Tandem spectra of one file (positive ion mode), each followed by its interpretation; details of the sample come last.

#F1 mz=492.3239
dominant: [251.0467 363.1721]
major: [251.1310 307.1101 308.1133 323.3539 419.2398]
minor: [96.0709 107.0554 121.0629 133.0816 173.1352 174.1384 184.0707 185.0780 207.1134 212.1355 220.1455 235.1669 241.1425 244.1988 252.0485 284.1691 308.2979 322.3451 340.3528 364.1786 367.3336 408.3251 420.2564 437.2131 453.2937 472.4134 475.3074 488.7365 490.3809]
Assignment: Tentative composition C28H47NO4P+. Another ion of the same compound would help confirm this. Retention time: 499 s.

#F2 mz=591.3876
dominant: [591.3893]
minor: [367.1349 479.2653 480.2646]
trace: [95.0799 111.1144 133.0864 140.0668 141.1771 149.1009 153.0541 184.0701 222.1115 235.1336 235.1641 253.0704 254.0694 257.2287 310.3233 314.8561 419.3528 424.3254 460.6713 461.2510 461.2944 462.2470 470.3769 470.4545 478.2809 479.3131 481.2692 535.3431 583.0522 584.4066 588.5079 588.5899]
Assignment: Tentative composition C34H55O8+. A better scan would help confirm this. Retention time: 576 s.

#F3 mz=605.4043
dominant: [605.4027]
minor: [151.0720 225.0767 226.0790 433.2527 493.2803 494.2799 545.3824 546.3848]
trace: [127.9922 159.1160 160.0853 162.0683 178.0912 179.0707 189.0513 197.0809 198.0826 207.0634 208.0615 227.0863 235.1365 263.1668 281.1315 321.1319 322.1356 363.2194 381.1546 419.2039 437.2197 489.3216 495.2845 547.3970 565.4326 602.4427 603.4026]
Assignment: Tentative composition C33H58NaO8+. Retention time: 615 s.
Peaks: 605.4027: C33H58NaO8+ (precursor) | 433.2527: C23H38NaO6+ | 419.2039: C21H32NaO7+ | 225.0767: C11H13O5+ | 197.0809: C10H13O4+ | 189.0513: C9H10NaO3+ | 179.0707: C10H11O3+ | 159.1160: C12H15+ | 151.0720: C7H12NaO2+

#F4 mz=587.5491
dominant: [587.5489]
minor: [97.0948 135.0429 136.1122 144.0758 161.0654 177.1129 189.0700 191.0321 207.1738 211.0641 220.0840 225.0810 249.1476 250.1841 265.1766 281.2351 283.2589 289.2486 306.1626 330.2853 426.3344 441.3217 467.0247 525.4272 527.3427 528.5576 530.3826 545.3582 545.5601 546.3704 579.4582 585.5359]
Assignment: The ion is C36H72N2NaO2+. Another ion of the same compound would help confirm this. Retention time: 619 s.

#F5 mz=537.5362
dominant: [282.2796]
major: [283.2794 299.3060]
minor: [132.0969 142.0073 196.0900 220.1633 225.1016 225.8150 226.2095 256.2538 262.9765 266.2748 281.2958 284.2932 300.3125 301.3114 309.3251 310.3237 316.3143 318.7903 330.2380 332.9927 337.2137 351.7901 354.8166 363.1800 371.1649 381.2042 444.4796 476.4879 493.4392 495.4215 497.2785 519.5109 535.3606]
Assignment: Tentative composition C34H69N2O2+. Retention time: 629 s.
Peaks: 309.3251: C20H41N2+ | 299.3060: C18H39N2O+ | 284.2932: C18H38NO+ | 282.2796: C18H36NO+ | 281.2958: C18H37N2+
Possible structures for C34H68N2O2 [M+H]+ (probability): N-[2-(hexadecanoylamino)ethyl]hexadecanamide, CCCCCCCCCCCCCCCC(=O)NCCNC(=O)CCCCCCCCCCCCCCC: 21% | none of these: 79%

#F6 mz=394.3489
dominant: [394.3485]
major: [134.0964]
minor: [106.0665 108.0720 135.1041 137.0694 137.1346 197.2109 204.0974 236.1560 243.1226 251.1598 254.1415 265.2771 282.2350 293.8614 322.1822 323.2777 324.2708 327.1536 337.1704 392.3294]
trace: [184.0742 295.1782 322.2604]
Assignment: The ion is C28H44N+. A better scan would help confirm this. Retention time: 634 s.

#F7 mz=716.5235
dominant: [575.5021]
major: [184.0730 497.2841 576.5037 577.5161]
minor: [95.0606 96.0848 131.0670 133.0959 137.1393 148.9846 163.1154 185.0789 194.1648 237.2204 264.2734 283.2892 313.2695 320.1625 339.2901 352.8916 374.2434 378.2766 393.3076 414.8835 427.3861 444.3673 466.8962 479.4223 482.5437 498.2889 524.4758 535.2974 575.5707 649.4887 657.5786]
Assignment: Tentative composition C39H75NO8P+. Likely class: Glycerophospholipids. Retention time: 679 s.
Peaks: 577.5161: C37H69O4+ | 575.5021: C37H67O4+ | 479.4223: C27H60O4P+ | 444.3673: C25H50NO5+ | 339.2901: C21H39O3+ | 237.2204: C16H29O+

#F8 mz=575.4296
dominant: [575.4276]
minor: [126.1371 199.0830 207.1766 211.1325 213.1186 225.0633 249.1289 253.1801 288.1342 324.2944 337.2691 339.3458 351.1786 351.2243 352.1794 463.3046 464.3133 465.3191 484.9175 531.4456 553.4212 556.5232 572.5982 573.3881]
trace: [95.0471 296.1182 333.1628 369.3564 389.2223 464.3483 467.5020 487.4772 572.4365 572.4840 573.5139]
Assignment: Tentative composition C33H60NaO6+. A better scan would help confirm this. Retention time: 698 s.

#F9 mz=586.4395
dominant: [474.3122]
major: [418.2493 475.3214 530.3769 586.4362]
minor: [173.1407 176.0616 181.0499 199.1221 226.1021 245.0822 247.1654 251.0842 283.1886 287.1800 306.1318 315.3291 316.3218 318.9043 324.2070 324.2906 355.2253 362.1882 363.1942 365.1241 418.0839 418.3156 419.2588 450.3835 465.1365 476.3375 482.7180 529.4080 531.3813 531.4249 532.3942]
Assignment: Tentative composition C38H56N3O2+. A better scan would help confirm this. Retention time: 704 s.
Peaks: 586.4362: C38H56N3O2+ (precursor) | 531.4249: C36H55N2O+ (C2HNO lost) | 530.3769: C34H48N3O2+ (C4H8 lost) | 474.3122: C30H40N3O2+ | 450.3835: C30H48N3+ | 418.2493: C26H32N3O2+ | 362.1882: C22H24N3O2+ | 324.2906: C20H38NO2+ | 324.2070: C20H26N3O+ | 316.3218: C19H42NO2+ | 287.1800: C22H23+ | 251.0842: C20H11+ | 199.1221: C13H15N2+

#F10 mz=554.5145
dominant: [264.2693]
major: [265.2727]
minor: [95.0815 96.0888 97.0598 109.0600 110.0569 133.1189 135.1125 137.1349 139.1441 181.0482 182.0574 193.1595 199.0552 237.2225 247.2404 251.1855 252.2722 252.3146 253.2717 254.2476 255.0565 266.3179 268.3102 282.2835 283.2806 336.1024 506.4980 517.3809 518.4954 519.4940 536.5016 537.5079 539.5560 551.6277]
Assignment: C34H68NO4+; most likely C34H67NO4 as [M+H]+. No structure assigned. Likely class: Sphingolipids. Retention time: 709 s.
Peaks: 536.5016: C34H66NO3+ (H2O lost) | 518.4954: C34H64NO2+ (2 H2O lost) | 264.2693: C18H34N+ | 254.2476: C16H32NO+ | 247.2404: C18H31+ | 237.2225: C16H29O+ | 193.1595: C13H21O+

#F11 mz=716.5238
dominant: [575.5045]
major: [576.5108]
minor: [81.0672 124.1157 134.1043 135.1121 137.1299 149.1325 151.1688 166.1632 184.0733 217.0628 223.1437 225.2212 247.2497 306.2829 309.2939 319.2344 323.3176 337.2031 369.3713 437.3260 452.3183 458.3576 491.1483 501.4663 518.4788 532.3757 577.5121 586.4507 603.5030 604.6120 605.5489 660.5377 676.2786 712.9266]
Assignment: Tentative composition C39H75NO8P+. Likely class: Glycerophospholipids. Retention time: 712 s.
Peaks: 575.5045: C37H67O4+ | 532.3757: C28H55NO6P+ | 501.4663: C34H61O2+ | 437.3260: C26H45O5+ | 369.3713: C24H49O2+ | 225.2212: C15H29O+ | 223.1437: C10H24O3P+ | 149.1325: C11H17+

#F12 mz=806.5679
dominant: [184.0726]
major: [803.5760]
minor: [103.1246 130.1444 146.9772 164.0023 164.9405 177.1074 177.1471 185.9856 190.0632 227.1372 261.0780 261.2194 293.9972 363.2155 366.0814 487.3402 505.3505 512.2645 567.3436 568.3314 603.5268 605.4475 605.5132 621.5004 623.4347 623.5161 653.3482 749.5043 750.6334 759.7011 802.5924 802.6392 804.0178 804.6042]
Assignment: C46H81NO8P+; most likely C46H80NO8P as [M+H]+. No structure assigned. Likely class: Glycerophospholipids. Retention time: 715 s.
Peaks: 749.5043: C43H74O8P+ (C3H7N lost) | 605.5132: C38H69O5+ | 605.4475: C33H66O7P+ | 567.3436: C31H52O7P+ | 363.2155: C21H31O5+ | 261.2194: C18H29O+ | 177.1471: C9H21O3+

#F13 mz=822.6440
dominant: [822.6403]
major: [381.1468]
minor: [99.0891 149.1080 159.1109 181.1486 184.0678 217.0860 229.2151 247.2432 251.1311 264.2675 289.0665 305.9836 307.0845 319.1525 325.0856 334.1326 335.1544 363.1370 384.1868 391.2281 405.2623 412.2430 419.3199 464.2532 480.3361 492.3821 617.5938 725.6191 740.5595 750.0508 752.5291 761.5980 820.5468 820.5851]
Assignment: The ion is C46H89NNaO9+. Another ion of the same compound would help confirm this. Retention time: 723 s.

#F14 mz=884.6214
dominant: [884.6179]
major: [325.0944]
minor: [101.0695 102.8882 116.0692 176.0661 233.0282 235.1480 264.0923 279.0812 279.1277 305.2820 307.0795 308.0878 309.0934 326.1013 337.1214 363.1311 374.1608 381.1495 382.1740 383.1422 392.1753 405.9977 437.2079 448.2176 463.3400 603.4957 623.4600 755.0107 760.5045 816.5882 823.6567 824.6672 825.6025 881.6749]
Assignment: By mass alone: 116.0692 C5H10NO2+, 101.0695 C4H9N2O+. No confident formula. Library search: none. Retention time: 746 s.

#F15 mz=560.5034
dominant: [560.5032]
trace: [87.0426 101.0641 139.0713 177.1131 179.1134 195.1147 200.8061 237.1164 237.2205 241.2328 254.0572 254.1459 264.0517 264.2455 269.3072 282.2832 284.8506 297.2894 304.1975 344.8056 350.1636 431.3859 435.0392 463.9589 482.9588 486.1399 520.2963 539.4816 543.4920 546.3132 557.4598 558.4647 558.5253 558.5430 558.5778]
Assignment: Tentative composition C34H67NNaO3+. Another ion of the same compound would help confirm this. Retention time: 753 s.

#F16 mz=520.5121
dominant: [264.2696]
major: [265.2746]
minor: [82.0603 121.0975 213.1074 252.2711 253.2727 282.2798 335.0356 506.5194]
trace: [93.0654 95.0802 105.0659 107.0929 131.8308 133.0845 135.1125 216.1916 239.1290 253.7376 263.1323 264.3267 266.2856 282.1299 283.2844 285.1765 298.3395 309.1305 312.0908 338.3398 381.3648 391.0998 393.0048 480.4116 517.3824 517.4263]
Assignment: The ion is C34H66NO2+. A better scan would help confirm this. Retention time: 754 s.
Peaks: 282.2798: C18H36NO+ | 264.2696: C18H34N+

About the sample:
Organism listed for the study: Homo sapiens
Mass spectrometer: maXis
Preparation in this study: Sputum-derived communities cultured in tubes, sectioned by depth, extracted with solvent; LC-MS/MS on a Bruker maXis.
Material: sputum culture section
Study: 3D WinCF Tubes
MassIVE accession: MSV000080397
